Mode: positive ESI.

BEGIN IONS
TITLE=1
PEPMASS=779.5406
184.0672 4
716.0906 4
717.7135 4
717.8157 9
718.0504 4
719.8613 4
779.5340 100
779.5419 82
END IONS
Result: Tentative composition C44H77NO8P+. What was isolated is the M+1 isotope of that ion. tR 7.0 min.

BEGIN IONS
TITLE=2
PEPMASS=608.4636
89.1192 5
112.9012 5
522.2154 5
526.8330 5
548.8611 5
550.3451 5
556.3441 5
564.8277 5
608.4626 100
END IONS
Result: Tentative composition C32H67NO7P+. A better scan would help confirm this. tR 7.1 min.

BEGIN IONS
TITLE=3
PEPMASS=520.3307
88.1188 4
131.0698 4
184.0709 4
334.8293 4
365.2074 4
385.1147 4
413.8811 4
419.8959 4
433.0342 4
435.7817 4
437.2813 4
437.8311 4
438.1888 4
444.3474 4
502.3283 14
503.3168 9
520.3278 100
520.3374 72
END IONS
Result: Tentative composition C26H49NO7P+. What was isolated is the M+2 isotope of that ion. tR 1.9 min.

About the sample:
Organism: Homo sapiens
Preparation in this study: Plasma lipid extraction; UPLC (ACQUITY H-Class) coupled to TripleTOF 5600 mass spectrometer.
Sample metadata: material: plasma
Dataset: Comparable plasma lipid changes in patients with high-grade cervical intraepithelial neoplasia and patients with cervical cancer
